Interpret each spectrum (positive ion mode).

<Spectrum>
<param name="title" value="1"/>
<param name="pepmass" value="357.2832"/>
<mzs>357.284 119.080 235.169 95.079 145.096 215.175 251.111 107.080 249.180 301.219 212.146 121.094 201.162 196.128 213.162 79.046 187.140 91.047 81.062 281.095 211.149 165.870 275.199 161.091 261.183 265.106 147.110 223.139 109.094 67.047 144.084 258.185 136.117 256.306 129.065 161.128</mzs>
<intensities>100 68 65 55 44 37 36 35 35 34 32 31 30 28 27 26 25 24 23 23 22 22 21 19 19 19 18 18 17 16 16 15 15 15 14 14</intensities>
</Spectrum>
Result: Neutral losses: C4H8 to 301.219. tR 675 s. CE 15.

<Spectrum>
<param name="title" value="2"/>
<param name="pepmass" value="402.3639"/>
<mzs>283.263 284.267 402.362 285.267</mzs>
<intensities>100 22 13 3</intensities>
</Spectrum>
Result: Tentative formulas, best first: C22H48N3O3+, score 0.10. tR 674 s. CE 15.

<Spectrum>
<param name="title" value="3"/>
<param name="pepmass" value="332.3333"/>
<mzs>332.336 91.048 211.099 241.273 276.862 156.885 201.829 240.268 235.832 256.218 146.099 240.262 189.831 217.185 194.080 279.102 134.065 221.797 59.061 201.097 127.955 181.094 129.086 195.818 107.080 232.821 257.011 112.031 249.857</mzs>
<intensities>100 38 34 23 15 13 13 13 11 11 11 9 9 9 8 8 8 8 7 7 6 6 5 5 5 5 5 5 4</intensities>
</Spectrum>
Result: Unassigned. tR 677 s. CE 15.

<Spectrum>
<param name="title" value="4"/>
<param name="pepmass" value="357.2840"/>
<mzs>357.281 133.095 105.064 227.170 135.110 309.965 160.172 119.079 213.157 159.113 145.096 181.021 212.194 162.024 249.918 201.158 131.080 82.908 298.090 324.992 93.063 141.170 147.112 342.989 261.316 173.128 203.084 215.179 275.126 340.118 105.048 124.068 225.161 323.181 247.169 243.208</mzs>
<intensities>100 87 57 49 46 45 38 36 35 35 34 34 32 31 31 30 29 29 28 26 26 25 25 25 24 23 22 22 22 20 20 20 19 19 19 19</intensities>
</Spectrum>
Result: No confident match or formula. tR 677 s. CE 15.

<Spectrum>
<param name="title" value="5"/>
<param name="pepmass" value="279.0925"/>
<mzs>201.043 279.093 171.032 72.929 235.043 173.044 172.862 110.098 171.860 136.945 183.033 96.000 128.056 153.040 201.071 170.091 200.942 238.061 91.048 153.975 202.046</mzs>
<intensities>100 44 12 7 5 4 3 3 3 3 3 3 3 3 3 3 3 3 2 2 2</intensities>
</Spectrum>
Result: Tentatively Triphenylphosphine oxide, O=P(c1ccccc1)(c1ccccc1)c1ccccc1 (C18H15OP, [M+H]+). Much of the strong signal is not assigned to this ion. tR 670 s. CE 15.

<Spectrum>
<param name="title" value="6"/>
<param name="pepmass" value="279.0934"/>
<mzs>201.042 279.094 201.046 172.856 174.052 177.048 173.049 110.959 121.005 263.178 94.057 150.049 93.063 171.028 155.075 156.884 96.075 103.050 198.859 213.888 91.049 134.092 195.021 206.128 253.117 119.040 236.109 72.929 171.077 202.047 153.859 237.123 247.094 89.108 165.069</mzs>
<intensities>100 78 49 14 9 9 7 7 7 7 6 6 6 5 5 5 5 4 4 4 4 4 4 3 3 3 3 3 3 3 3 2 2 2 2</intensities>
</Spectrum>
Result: Ion formula probably C18H16OP+. tR 677 s. CE 15.

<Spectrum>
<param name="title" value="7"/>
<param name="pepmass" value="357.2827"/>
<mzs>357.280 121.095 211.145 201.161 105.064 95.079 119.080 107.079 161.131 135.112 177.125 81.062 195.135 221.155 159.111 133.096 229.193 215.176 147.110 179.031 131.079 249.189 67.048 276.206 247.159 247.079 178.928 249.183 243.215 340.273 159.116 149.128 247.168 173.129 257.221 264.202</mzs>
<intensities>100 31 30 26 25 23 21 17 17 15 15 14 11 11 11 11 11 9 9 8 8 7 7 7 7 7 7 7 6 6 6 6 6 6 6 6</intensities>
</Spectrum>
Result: No annotation. tR 669 s. CE 15.

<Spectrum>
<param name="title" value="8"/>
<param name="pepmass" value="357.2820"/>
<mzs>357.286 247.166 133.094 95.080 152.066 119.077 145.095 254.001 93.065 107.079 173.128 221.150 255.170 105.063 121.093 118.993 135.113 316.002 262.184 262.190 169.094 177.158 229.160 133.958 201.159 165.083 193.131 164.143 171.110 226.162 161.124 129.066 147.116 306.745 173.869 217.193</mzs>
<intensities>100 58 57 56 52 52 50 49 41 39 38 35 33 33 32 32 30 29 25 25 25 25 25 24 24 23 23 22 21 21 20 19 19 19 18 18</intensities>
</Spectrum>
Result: Unknown. tR 677 s. CE 15.

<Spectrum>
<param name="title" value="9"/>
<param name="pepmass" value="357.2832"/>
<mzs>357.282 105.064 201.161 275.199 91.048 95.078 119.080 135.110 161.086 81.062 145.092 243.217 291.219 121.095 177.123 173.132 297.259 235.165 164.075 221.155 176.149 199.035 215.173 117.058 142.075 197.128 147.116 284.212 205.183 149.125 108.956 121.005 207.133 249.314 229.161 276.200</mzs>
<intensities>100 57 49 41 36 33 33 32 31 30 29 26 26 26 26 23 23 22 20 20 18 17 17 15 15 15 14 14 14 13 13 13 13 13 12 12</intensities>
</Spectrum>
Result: Neutral losses: C2H4O2 to 297.259. tR 674 s. CE 15.

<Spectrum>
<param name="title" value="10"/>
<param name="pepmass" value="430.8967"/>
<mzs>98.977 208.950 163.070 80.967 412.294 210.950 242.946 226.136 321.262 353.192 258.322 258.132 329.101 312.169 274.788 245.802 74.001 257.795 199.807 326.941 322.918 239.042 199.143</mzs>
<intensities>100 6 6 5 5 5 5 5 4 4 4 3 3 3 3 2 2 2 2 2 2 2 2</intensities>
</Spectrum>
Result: Likely inorganic or metal-containing ion. tR 675 s. CE 15.

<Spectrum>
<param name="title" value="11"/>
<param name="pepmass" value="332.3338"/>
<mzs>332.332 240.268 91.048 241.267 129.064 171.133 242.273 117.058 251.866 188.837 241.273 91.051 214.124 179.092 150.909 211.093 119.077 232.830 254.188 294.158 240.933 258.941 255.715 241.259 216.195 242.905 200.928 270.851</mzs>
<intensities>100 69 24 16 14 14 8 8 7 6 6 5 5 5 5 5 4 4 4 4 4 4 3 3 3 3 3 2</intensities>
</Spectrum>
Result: Composition C23H42N+; not identified further. A better scan would help confirm this. tR 675 s. CE 15.

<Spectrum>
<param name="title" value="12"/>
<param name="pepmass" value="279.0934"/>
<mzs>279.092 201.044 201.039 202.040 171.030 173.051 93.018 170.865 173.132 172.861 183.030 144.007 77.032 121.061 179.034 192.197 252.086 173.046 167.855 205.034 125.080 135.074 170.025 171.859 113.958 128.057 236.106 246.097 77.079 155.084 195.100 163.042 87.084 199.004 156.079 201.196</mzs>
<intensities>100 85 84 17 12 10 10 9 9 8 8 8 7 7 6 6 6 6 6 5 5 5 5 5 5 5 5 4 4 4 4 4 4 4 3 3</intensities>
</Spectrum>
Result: Tentatively Triphenylphosphine oxide, O=P(c1ccccc1)(c1ccccc1)c1ccccc1 (C18H15OP, [M+H]+). tR 676 s. CE 15.

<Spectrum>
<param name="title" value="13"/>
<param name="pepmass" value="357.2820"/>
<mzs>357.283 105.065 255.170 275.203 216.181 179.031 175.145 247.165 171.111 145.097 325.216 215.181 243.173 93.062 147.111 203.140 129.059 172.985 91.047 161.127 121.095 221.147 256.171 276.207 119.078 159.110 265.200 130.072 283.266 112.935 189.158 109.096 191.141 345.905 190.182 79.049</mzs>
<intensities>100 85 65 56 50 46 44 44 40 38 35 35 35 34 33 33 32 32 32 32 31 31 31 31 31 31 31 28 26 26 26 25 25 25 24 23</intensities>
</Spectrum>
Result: No confident match or formula. tR 676 s. CE 15.

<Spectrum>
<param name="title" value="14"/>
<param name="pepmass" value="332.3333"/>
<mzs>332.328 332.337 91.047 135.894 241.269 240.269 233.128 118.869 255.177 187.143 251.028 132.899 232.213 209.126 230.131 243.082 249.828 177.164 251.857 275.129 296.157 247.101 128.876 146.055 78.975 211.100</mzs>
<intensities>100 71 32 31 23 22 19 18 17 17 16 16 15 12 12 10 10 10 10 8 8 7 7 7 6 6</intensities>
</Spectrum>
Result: Composition C23H42N+; not identified further. A better scan would help confirm this. Much of the strong signal is not assigned to this ion. tR 676 s. CE 15.

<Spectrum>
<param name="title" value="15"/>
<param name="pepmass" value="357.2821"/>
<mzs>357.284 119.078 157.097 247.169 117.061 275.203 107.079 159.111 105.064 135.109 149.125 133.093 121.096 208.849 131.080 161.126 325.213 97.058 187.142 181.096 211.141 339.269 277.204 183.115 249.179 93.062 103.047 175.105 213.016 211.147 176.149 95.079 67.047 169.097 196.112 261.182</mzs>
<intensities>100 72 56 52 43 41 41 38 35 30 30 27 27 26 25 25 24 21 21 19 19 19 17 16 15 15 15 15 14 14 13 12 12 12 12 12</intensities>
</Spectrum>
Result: Neutral losses: H2O to 339.269. tR 670 s. CE 15.

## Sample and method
Mass spectrometer: Waters SYNAPT G2-S
